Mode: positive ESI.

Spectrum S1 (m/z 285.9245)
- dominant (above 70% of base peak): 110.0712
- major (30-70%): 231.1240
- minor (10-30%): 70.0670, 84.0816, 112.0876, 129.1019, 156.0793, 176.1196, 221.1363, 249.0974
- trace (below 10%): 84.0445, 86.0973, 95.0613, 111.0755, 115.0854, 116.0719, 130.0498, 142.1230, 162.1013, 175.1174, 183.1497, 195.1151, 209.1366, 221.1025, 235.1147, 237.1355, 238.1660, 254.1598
Fragments with one fitting formula: 84.0816 C5H10N+, 84.0445 C4H6NO+. It comes off at 0.8 min.

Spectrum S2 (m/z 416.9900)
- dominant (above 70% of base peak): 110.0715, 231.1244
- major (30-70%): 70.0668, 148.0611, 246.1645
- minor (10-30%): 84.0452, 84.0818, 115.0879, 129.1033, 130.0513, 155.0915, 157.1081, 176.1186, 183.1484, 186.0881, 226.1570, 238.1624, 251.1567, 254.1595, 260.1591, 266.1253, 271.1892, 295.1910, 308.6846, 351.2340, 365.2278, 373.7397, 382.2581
Fragments with one fitting formula: 157.1081 C6H13N4O+, 84.0452 C4H6NO+. It comes off at 0.8 min.

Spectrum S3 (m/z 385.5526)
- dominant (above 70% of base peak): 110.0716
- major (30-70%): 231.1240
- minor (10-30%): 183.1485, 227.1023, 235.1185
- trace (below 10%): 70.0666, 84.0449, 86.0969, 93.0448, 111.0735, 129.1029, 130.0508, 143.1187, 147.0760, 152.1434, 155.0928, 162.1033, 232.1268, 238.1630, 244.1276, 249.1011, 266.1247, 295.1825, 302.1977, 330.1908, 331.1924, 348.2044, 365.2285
Fragments with one fitting formula: 147.0760 C5H11N2O3+, 130.0508 C5H8NO3+, 84.0449 C4H6NO+. It comes off at 1.0 min.

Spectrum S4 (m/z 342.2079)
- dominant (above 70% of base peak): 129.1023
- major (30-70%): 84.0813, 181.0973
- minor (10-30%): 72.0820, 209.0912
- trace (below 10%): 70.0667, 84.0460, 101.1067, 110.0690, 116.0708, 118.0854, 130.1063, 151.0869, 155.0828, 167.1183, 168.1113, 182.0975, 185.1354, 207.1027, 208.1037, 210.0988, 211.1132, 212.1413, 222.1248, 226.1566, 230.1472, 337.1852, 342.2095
Fragments with one fitting formula: 167.1183 C9H15N2O+, 84.0813 C5H10N+. It comes off at 1.0 min.

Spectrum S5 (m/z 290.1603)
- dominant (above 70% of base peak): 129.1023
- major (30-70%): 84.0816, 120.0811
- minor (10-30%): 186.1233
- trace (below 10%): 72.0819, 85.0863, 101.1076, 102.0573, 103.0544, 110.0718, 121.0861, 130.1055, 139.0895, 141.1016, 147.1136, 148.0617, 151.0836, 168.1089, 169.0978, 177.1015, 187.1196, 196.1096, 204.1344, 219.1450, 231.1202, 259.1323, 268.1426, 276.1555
Fragments with one fitting formula: 84.0816 C5H10N+. It comes off at 1.0 min.

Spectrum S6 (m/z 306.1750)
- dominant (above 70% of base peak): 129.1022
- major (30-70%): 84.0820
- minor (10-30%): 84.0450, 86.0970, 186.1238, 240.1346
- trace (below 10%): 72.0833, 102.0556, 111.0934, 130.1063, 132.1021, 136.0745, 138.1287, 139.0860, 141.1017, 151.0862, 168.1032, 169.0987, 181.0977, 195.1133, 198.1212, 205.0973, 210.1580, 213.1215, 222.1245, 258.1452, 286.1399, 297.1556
Fragments with one fitting formula: 102.0556 C4H8NO2+, 86.0970 C5H12N+, 84.0450 C4H6NO+. It comes off at 1.1 min.

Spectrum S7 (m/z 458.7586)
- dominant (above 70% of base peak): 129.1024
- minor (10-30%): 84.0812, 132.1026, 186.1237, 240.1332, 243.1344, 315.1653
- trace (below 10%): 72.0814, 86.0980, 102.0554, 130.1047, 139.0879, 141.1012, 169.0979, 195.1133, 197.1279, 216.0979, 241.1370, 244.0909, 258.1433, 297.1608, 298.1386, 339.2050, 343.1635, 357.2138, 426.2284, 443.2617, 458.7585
Fragments with one fitting formula: 132.1026 C6H14NO2+, 102.0554 C4H8NO2+, 84.0812 C5H10N+. It comes off at 1.1 min.

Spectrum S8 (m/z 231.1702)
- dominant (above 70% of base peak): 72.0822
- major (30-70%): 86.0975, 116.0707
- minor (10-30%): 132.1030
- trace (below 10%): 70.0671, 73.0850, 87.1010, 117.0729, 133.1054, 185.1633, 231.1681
Composition C11H23N2O3+; not identified further. This scan alone may not settle the call. It comes off at 1.2 min.

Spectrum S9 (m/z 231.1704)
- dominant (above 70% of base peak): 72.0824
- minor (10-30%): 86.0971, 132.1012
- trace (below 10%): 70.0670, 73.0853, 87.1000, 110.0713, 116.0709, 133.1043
Composition C11H23N2O3+; not identified further. This scan alone may not settle the call. Much of the strong signal is not assigned to this ion. It comes off at 1.2 min.

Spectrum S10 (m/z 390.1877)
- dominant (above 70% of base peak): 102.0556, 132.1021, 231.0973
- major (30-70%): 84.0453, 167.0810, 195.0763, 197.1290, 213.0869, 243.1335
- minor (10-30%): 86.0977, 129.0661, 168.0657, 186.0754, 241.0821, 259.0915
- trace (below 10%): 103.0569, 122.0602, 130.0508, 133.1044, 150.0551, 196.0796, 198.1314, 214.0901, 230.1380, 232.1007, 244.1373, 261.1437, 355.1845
Tentatively Glu-Glu-Ile, CCC(C)C(NC(=O)C(CCC(=O)O)NC(=O)C(N)CCC(=O)O)C(=O)O or a related isomer (C16H27N3O8, [M+H]+). It comes off at 1.3 min.
Peaks:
  259.0915: C10H15N2O6+ (loss of C6H13NO2)
  243.1335: C11H19N2O4+ (loss of C5H9NO4)
  241.0821: C10H13N2O5+ (loss of C6H15NO3)
  231.0973: C9H15N2O5+ (loss of C7H13NO3)
  230.1380: C11H20NO4+ (loss of C5H8N2O4)
  213.0869: C9H13N2O4+ (loss of C7H15NO4)
  197.1290: C10H17N2O2+ (loss of C6H11NO6)
  195.0763: C9H11N2O3+ (loss of C7H17NO5)
  186.0754: C8H12NO4+
  168.0657: C8H10NO3+
  167.0810: C8H11N2O2+
  150.0551: C8H8NO2+
  132.1021: C6H14NO2+
  129.0661: C5H9N2O2+
  122.0602: C7H8NO+
  102.0556: C4H8NO2+
  84.0453: C4H6NO+
Ranked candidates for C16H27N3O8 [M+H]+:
  Glu-Glu-Leu, CC(C)CC(NC(=O)C(CCC(=O)O)NC(=O)C(N)CCC(=O)O)C(=O)O: 0.30
  Glu-Glu-Ile, CCC(C)C(NC(=O)C(CCC(=O)O)NC(=O)C(N)CCC(=O)O)C(=O)O: 0.08
  something else: 0.62

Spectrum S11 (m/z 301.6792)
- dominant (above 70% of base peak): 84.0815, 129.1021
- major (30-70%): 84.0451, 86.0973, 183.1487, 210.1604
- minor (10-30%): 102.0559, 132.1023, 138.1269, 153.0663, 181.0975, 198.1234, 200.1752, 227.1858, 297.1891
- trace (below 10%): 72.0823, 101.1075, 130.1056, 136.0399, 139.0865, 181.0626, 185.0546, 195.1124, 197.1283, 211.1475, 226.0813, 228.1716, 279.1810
Fragments with one fitting formula: 101.1075 C5H13N2+, 86.0973 C5H12N+, 84.0815 C5H10N+, 84.0451 C4H6NO+. It comes off at 1.3 min.

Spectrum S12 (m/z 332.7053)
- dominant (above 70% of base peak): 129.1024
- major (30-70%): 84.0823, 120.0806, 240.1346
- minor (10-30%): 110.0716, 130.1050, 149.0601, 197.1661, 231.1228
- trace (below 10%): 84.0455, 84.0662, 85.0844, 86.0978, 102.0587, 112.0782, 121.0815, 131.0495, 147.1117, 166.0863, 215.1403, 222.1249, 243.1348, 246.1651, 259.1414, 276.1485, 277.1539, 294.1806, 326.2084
Unassigned. It comes off at 1.3 min.

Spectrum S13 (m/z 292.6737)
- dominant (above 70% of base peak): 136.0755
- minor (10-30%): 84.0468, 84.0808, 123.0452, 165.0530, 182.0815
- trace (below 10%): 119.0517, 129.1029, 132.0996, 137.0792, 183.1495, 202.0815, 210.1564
Fragments with one fitting formula: 84.0808 C5H10N+. It comes off at 1.3 min.

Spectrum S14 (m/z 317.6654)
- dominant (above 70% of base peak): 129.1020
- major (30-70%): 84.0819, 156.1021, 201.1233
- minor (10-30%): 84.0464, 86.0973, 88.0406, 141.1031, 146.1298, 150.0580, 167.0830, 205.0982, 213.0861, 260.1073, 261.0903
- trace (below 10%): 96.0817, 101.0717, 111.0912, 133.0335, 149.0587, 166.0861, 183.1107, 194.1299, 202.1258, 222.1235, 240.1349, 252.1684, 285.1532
Fragments with one fitting formula: 111.0912 C6H11N2+, 101.0717 C4H9N2O+, 96.0817 C6H10N+, 86.0973 C5H12N+. It comes off at 1.4 min.

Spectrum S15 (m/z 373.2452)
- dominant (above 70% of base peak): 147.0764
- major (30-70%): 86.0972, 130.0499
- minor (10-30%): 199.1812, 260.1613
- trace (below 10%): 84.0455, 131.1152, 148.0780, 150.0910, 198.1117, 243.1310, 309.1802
Tentatively Ile-Ile-Gln, CCC(C)C(N)C(=O)NC(C(=O)NC(CCC(N)=O)C(=O)O)C(C)CC or a related isomer (C17H32N4O5, [M+H]+). Likely class: Polypeptides. It comes off at 1.5 min.
Peaks:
  309.1802: C16H25N2O4+ (loss of CH8N2O)
  260.1613: C11H22N3O4+ (loss of C6H11NO)
  199.1812: C11H23N2O+ (loss of C6H10N2O4)
  198.1117: C10H16NO3+ (loss of C7H17N3O2)
  150.0910: C9H12NO+
  147.0764: C5H11N2O3+
  130.0499: C5H8NO3+
  86.0972: C5H12N+
Ranked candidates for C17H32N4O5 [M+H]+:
  Leu-Leu-Gln, CC(C)CC(N)C(=O)NC(CC(C)C)C(=O)NC(CCC(N)=O)C(=O)O: 0.12
  Ile-Ile-Gln, CCC(C)C(N)C(=O)NC(C(=O)NC(CCC(N)=O)C(=O)O)C(C)CC: 0.09
  Leu-Ile-Gln, CCC(C)C(NC(=O)C(N)CC(C)C)C(=O)NC(CCC(N)=O)C(=O)O: 0.08
  Ile-Leu-Gln, CCC(C)C(N)C(=O)NC(CC(C)C)C(=O)NC(CCC(N)=O)C(=O)O: 0.07
  something else: 0.64

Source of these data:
Source given for the study: food metagenome
Mass spectrometer: maXis
Material: food and beverage
Method: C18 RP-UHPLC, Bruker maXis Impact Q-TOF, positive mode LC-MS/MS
Extract: ethanol
Data set: Global Foodomics dataset 3500
Tags: food
